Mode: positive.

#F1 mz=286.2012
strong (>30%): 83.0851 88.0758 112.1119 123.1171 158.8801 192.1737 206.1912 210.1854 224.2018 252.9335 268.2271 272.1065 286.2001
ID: Tentative composition C15H28NO4+. The spectrum may be mixed. Retention time: 0.9 min. Collision energy 30.
Peak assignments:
- m/z 83.0851 C6H11+
- m/z 88.0758 C4H10NO+
- m/z 112.1119 C7H14N+
- m/z 123.1171 C9H15+
- m/z 192.1737 C13H22N+ loss of C2H6O4
- m/z 210.1854 C13H24NO+ loss of C2H4O3
- m/z 286.2001 C15H28NO4+ (precursor)

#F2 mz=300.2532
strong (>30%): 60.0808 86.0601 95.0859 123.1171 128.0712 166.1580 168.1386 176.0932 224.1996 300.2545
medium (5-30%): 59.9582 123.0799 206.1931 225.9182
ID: Tentative composition C17H34NO3+. The spectrum may be mixed. Retention time: 0.8 min. Collision energy 30.
Peak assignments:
- m/z 60.0808 C3H10N+
- m/z 86.0601 C4H8NO+
- m/z 95.0859 C7H11+
- m/z 123.0799 C8H11O+
- m/z 123.1171 C9H15+
- m/z 128.0712 C6H10NO2+
- m/z 166.1580 C11H20N+
- m/z 168.1386 C10H18NO+
- m/z 224.1996 C14H26NO+ loss of C3H8O2
- m/z 300.2545 C17H34NO3+ (precursor)

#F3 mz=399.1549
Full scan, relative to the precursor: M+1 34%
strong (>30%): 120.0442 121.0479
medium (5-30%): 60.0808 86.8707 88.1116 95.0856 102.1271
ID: [M+H]+ of C21H22N2O6; best candidate, uncertain: Nc1ccccc1C(=O)OCC1OC(n2ccc3ccccc32)C(O)C(O)C1O. This scan alone may not settle the call. Retention time: 0.8 min. Collision energy 30.
Possible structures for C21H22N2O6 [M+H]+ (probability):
- Nc1ccccc1C(=O)OCC1OC(n2ccc3ccccc32)C(O)C(O)C1O: 0.60
- something else: 0.40
Peak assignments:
- m/z 60.0808 C3H10N+
- m/z 88.1116 C5H14N+
- m/z 95.0856 C7H11+
- m/z 120.0442 C7H6NO+

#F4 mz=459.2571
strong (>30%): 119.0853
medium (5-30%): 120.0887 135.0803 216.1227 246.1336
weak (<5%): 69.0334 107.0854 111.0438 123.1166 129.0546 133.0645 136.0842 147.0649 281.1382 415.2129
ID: By mass alone: 135.0803 C9H11O+, 119.0853 C9H11+. Retention time: 0.9 min. Collision energy 30.

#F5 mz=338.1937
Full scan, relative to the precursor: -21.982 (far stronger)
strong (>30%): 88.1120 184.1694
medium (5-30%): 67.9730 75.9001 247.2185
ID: Tentatively COC(=O)CCC(=O)OCCN1C(C)(C)CC(O)CC1(C)C or a related isomer (C16H29NO5, [M+Na]+). Another ion of the same compound would help confirm this. Retention time: 0.9 min. Collision energy 30.
Peak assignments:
- m/z 88.1120 C5H14N+
- m/z 184.1694 C11H22NO+

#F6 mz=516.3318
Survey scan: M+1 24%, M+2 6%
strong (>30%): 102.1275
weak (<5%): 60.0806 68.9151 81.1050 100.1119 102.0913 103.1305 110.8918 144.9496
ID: By mass alone: 102.1275 C6H16N+. Candidate ion formulas, none certain: C30H46NO6+, score 0.86. Retention time: 0.9 min. Collision energy 30.

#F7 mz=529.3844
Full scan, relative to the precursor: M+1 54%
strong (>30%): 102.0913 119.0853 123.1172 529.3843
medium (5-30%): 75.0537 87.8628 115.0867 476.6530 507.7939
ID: Ion formula C28H53N2O7+; adduct and structure open. This scan alone may not settle the call. Retention time: 0.9 min. Collision energy 30.
Peak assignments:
- m/z 102.0913 C5H12NO+
- m/z 115.0867 C5H11N2O+
- m/z 119.0853 C9H11+
- m/z 123.1172 C9H15+
- m/z 529.3843 C28H53N2O7+ (precursor)

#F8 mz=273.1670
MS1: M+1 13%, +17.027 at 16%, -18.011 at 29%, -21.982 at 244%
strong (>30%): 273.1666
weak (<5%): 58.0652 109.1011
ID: Tentative composition C12H26NaO5+. Another ion of the same compound would help confirm this. Retention time: 0.9 min. Collision energy 30.
Peak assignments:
- m/z 109.1011 C8H13+
- m/z 273.1666 C12H26NaO5+ (precursor)

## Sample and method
Source: Caenorhabditis elegans
MS platform: Thermo Orbitrap ID-X Tribrid
Study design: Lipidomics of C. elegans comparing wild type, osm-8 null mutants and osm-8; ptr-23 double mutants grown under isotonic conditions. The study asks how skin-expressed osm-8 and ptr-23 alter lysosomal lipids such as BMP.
This injection: material: whole worms (day 1 adults); time: day 1 adult; genotype: osm-8(dr170) mutant; method: positive mode lipidomics, C18; medium: NGM plates with OP50, 51 mM NaCl
Data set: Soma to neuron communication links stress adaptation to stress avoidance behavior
